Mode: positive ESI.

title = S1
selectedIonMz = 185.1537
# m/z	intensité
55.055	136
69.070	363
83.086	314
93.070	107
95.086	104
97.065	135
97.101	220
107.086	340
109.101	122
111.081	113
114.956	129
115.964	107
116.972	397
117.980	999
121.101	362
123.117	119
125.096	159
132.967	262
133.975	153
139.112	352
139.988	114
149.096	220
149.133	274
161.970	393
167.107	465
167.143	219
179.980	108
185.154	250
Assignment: Ion C11H21O2+, likely [M+H]+ of C11H20O2; structure open. (p = 0.97). tR 35.3 min.
Fragment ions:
185.154 C11H21O2+ precursor
167.143 C11H19O+ (loss of H2O)
149.133 C11H17+ (loss of 2 H2O)
139.112 C9H15O+ (loss of C2H6O)
125.096 C8H13O+ (loss of C3H8O)
123.117 C9H15+ (loss of C2H6O2)
121.101 C9H13+ (loss of C2H8O2)
111.081 C7H11O+ (loss of C4H10O)
109.101 C8H13+ (loss of C3H8O2)
107.086 C8H11+ (loss of C3H10O2)
97.101 C7H13+ (loss of C4H8O2)
97.065 C6H9O+ (loss of C5H12O)
95.086 C7H11+ (loss of C4H10O2)
93.070 C7H9+ (loss of C4H12O2)
83.086 C6H11+ (loss of C5H10O2)
69.070 C5H9+ (loss of C6H12O2)
55.055 C4H7+ (loss of C7H14O2)

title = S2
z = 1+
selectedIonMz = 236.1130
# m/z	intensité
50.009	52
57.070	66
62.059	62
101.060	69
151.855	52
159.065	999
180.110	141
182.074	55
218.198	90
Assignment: Tentatively triacetin, CC(=O)OCC(COC(C)=O)OC(C)=O or a related isomer (C9H14O6, [M+NH4]+). (p = 0.63). tR 35.3 min.
Chance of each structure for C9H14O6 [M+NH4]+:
0.45 triacetin, CC(=O)OCC(COC(C)=O)OC(C)=O
0.08 1,1-diacetyloxypropan-2-yl acetate, CC(=O)OC(C)C(OC(C)=O)OC(C)=O
0.47 other
Fragment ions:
159.065 C7H11O4+ (loss of C2H7NO2)
101.060 C5H9O2+ (loss of C4H9NO4)
57.070 C4H9+ (loss of C5H9NO6)

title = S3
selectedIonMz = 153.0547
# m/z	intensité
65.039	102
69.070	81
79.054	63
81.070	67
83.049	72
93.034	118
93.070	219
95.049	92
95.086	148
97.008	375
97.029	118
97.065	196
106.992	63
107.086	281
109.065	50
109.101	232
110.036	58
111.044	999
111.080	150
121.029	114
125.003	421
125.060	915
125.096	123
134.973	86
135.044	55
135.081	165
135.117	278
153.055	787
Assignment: Ion C8H9O3+, likely [M+H]+ of C8H8O3; structure open. (p = 0.75). tR 35.4 min.
Fragment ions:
153.055 C8H9O3+ precursor
135.044 C8H7O2+ (loss of H2O)
125.060 C7H9O2+ (loss of CO)
121.029 C7H5O2+ (loss of CH4O)
111.044 C6H7O2+ (loss of C2H2O)
109.065 C7H9O+ (loss of CO2)
97.065 C6H9O+ (loss of C2O2)
97.029 C5H5O2+ (loss of C3H4O)
95.049 C6H7O+ (loss of C2H2O2)
93.034 C6H5O+ (loss of C2H4O2)
83.049 C5H7O+ (loss of C3H2O2)
81.070 C6H9+ (loss of C2O3)
79.054 C6H7+ (loss of C2H2O3)
69.070 C5H9+ (loss of C3O3)
65.039 C5H5+ (loss of C3H4O3)

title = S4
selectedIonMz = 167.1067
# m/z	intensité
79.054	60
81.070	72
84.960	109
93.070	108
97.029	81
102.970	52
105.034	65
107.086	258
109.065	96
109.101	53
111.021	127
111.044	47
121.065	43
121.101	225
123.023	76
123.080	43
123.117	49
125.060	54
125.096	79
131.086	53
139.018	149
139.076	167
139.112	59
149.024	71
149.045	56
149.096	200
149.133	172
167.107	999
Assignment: Ion C10H15O2+, likely [M+H]+ of C10H14O2; structure open. (p = 0.74). tR 35.4 min.
Fragment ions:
167.107 C10H15O2+ precursor
149.096 C10H13O+ (loss of H2O)
139.112 C9H15O+ (loss of CO)
139.076 C8H11O2+ (loss of C2H4)
131.086 C10H11+ (loss of 2 H2O)
125.096 C8H13O+ (loss of C2H2O)
125.060 C7H9O2+ (loss of C3H6)
123.117 C9H15+ (loss of CO2)
123.080 C8H11O+ (loss of C2H4O)
121.101 C9H13+ (loss of CH2O2)
121.065 C8H9O+ (loss of C2H6O)
111.044 C6H7O2+ (loss of C4H8)
109.101 C8H13+ (loss of C2H2O2)
109.065 C7H9O+ (loss of C3H6O)
107.086 C8H11+ (loss of C2H4O2)
105.034 C7H5O+ (loss of C3H10O)
97.029 C5H5O2+ (loss of C5H10)
93.070 C7H9+ (loss of C3H6O2)
81.070 C6H9+ (loss of C4H6O2)
79.054 C6H7+ (loss of C4H8O2)

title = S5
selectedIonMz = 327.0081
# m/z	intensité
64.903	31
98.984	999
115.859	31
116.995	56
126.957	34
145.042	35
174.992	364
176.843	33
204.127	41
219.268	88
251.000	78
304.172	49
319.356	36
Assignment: Ion formula probably C9H19Cl3O4P+. (p = 0.80). tR 35.4 min.
Chance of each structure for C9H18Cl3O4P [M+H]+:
0.19 Tris(2-chloropropyl) phosphate, CC(Cl)COP(=O)(OCC(C)Cl)OCC(C)Cl
0.17 Tris(1-chloro-2-propyl)phosphate, CC(CCl)OP(=O)(OC(C)CCl)OC(C)CCl
0.06 bis(1-chloropropan-2-yl) 2-chloropropyl phosphate, CC(Cl)COP(=O)(OC(C)CCl)OC(C)CCl
0.04 1-chloropropan-2-yl bis(2-chloropropyl) phosphate, CC(Cl)COP(=O)(OCC(C)Cl)OC(C)CCl
0.04 Tris(3-chloropropyl) phosphate, O=P(OCCCCl)(OCCCCl)OCCCCl
0.50 other

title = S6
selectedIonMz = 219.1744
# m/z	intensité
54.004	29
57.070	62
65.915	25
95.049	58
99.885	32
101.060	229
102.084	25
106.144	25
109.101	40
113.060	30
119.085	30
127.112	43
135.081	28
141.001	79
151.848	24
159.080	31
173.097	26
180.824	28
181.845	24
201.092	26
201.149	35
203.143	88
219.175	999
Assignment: Composition C15H23O+; not identified further. This scan alone may not settle the call. tR 35.4 min.

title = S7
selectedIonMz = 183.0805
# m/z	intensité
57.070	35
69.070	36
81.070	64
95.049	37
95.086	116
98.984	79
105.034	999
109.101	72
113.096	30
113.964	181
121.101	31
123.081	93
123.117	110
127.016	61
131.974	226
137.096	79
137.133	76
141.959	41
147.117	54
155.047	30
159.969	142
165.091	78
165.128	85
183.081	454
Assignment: [M+H]+ of C13H10O; best candidate, uncertain: Benzophenone, O=C(c1ccccc1)c1ccccc1. (p = 0.68). tR 35.4 min.
Chance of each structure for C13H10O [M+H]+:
0.68 Benzophenone, O=C(c1ccccc1)c1ccccc1
0.32 other
Fragment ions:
183.081 C13H11O+ precursor
105.034 C7H5O+ (loss of C6H6)

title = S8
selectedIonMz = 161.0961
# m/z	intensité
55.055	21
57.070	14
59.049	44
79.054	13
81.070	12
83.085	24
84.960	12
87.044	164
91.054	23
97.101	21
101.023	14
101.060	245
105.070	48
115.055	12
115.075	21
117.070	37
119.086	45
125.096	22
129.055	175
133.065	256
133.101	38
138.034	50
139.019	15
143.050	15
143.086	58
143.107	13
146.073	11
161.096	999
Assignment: Composition C11H13O+; not identified further. tR 35.4 min.

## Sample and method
Listed for the study as a whole: Synechococcus, environmental samples
MS platform: Q Exactive HF
Preparation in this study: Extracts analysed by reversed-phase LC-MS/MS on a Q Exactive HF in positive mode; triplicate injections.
Method: positive mode LC-MS/MS, Q Exactive HF
Title: DOM Interlab-LCMS 2021 - Lab24
